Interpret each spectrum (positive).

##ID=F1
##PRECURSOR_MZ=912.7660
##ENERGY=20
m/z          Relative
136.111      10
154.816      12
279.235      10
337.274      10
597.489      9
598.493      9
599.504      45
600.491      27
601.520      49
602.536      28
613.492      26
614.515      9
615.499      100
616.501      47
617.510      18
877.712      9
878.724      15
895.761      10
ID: Ion formula C57H102NO7+; adduct and structure open. Likely class: Glycerolipids. This scan alone may not settle the call. Estimated probability 0.96. Observed at 7.3 min.
Assigned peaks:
- 337.274 C21H37O3+
- 597.489 C39H65O4+
- 599.504 C39H67O4+
- 601.520 C39H69O4+
- 602.536 C35H72NO6+
- 614.515 C39H68NO4+
- 615.499 C39H67O5+
- 617.510 C39H69O5+
- 878.724 C56H96NO6+ (CH6O lost)
- 895.761 C57H101NO6+•

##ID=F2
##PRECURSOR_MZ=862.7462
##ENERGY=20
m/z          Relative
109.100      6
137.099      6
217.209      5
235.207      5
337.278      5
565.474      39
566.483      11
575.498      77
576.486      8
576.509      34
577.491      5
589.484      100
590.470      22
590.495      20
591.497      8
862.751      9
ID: Tentative composition C53H100NO7+. Observed at 7.3 min.
Assigned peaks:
- 109.100 C8H13+
- 235.207 C16H27O+
- 576.486 C32H66NO7+
- 576.509 C37H68O4+•
- 589.484 C37H65O5+
- 590.495 C37H66O5+•
- 862.751 precursor

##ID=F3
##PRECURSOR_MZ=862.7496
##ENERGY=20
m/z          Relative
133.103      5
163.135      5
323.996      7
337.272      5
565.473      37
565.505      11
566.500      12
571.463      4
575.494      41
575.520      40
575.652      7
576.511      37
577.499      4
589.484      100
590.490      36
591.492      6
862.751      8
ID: Ion formula C53H100NO7+; adduct and structure open. This scan alone may not settle the call. Estimated probability 0.92. Observed at 7.3 min.
Assigned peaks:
- 337.272 C21H37O3+
- 565.473 C34H63NO5+•
- 575.494 C36H65NO4+•
- 575.652 C41H83+
- 576.511 C37H68O4+•
- 589.484 C37H65O5+
- 590.490 C37H66O5+•
- 862.751 precursor

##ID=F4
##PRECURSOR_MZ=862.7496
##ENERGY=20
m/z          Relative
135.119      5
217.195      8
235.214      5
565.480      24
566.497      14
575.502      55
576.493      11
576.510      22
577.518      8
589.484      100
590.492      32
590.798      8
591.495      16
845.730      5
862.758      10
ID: Tentative composition C53H100NO7+. Observed at 7.3 min.
Assigned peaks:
- 217.195 C16H25+
- 565.480 C35H65O5+
- 575.502 C37H67O4+
- 576.510 C37H68O4+•
- 577.518 C37H69O4+
- 589.484 C37H65O5+
- 590.492 C37H66O5+•
- 862.758 precursor

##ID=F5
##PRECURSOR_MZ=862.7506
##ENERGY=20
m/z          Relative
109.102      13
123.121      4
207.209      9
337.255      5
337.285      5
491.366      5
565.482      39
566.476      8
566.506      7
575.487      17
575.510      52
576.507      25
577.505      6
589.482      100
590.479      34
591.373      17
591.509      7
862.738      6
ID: Ion formula C53H100NO7+; adduct and structure open. Likely class: Glycerolipids. This scan alone may not settle the call. Estimated probability 0.92. Observed at 7.3 min.
Assigned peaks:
- 109.102 C8H13+
- 337.255 C24H33O+
- 565.482 C35H65O5+
- 566.476 C34H64NO5+
- 575.487 C33H67O7+
- 577.505 C33H69O7+
- 589.482 C37H65O5+
- 590.479 C36H64NO5+

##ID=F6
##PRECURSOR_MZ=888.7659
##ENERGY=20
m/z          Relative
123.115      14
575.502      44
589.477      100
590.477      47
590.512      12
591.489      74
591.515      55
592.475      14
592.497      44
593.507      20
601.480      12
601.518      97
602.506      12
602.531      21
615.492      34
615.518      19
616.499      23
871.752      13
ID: Tentative composition C55H102NO7+. Likely class: Glycerolipids. Estimated probability 0.86. Observed at 7.4 min.
Assigned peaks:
- 575.502 C37H67O4+
- 590.477 C36H64NO5+
- 591.489 C36H65NO5+•
- 592.497 C36H66NO5+
- 601.480 C38H65O5+
- 601.518 C39H69O4+
- 602.531 C39H70O4+•
- 615.518 C36H71O7+

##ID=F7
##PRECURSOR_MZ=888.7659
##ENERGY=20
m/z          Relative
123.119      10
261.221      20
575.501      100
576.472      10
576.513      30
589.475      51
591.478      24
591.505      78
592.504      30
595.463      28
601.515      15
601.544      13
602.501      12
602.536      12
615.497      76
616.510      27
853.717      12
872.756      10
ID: Tentative composition C55H102NO7+. Likely class: Glycerolipids. Estimated probability 0.88. Observed at 7.4 min.
Assigned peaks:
- 261.221 C18H29O+
- 575.501 C37H67O4+
- 576.513 C37H68O4+•
- 592.504 C37H68O5+•
- 601.515 C39H69O4+
- 602.501 C34H68NO7+
- 602.536 C35H72NO6+
- 615.497 C39H67O5+
- 616.510 C35H70NO7+

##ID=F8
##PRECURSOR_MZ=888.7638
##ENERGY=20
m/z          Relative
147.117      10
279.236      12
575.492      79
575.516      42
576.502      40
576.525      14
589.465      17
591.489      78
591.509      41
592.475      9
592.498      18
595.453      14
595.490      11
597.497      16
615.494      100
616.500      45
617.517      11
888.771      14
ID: Tentative composition C53H103NNaO7+. Another ion of the same compound would help confirm this. Estimated probability 0.86. Observed at 7.4 min.
Assigned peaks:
- 147.117 C11H15+
- 576.502 C36H66NO4+
- 592.498 C36H66NO5+
- 615.494 C37H68NaO5+
- 888.771 precursor

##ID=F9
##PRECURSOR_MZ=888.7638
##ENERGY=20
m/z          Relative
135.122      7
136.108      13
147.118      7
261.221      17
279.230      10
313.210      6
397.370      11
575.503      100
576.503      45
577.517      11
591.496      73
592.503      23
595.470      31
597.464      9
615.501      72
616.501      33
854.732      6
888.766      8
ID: Tentative composition C53H103NNaO7+. Another ion of the same compound would help confirm this. Estimated probability 0.89. Observed at 7.4 min.
Assigned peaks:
- 261.221 C18H29O+
- 888.766 precursor

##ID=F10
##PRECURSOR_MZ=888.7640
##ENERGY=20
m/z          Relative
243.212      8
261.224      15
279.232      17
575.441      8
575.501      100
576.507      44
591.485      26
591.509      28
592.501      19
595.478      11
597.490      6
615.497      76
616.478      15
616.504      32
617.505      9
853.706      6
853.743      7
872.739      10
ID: Tentative composition C53H103NNaO7+. Another ion of the same compound would help confirm this. Estimated probability 0.89. Observed at 7.4 min.
Assigned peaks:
- 243.212 C18H27+
- 279.232 C18H31O2+
- 615.497 C37H68NaO5+

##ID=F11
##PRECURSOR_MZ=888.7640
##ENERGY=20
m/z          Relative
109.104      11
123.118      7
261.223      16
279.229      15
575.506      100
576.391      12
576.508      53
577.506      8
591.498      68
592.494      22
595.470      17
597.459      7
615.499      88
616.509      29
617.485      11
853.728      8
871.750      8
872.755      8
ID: Tentative composition C53H103NNaO7+. Another ion of the same compound would help confirm this. Estimated probability 0.89. Observed at 7.4 min.
Assigned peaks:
- 261.223 C18H29O+
- 279.229 C16H32NaO2+
- 575.506 C37H67O4+
- 577.506 C33H69O7+
- 615.499 C37H68NaO5+

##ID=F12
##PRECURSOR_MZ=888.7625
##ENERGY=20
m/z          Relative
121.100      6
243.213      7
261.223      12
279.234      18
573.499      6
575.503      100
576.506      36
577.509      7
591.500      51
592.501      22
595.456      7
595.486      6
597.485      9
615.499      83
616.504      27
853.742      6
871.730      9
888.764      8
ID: Tentative composition C53H103NNaO7+. Another ion of the same compound would help confirm this. Estimated probability 0.89. Observed at 7.4 min.
Assigned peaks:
- 121.100 C9H13+
- 261.223 C18H29O+
- 279.234 C18H31O2+
- 591.500 C37H67O5+
- 615.499 C37H68NaO5+
- 888.764 precursor

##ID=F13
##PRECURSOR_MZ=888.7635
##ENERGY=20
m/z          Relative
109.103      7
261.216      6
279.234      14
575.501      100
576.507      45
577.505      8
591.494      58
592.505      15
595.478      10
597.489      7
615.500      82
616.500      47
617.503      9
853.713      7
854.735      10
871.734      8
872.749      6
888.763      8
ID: Tentative composition C53H103NNaO7+. Another ion of the same compound would help confirm this. Estimated probability 0.88. Observed at 7.4 min.
Assigned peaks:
- 279.234 C18H31O2+
- 615.500 C37H68NaO5+
- 871.734 C53H100NaO7+ (NH3 lost)
- 888.763 precursor

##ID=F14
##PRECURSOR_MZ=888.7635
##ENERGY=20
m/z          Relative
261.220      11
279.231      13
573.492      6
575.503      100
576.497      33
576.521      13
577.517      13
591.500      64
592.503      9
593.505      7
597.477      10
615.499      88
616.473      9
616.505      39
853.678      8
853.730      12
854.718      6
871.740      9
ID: Tentative composition C53H103NNaO7+. Another ion of the same compound would help confirm this. Estimated probability 0.89. Observed at 7.4 min.
Assigned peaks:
- 576.521 C33H70NO6+
- 597.477 C35H65O7+
- 615.499 C37H68NaO5+
- 871.740 C53H100NaO7+ (NH3 lost)

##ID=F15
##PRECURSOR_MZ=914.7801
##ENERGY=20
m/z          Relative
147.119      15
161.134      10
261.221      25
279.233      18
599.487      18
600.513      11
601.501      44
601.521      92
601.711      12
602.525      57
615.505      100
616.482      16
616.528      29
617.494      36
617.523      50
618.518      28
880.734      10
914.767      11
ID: Ion formula C57H104NO7+; adduct and structure open. Likely class: Glycerolipids. This scan alone may not settle the call. Estimated probability 0.93. Observed at 7.4 min.
Assigned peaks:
- 261.221 C18H29O+
- 279.233 C18H31O2+
- 599.487 C35H67O7+
- 600.513 C39H68O4+•
- 601.501 C35H69O7+
- 601.521 C39H69O4+
- 602.525 C39H70O4+•
- 616.528 C39H70NO4+
- 618.518 C39H70O5+•
- 880.734 C56H98NO6+ (CH6O lost)

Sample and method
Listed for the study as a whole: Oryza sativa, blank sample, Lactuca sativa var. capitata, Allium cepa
Mass spectrometer: Waters Xevo G2 Q-Tof
Sample: cultivar: Norin 61; organism: Triticum aestivum; tissue: Endosperm
Project: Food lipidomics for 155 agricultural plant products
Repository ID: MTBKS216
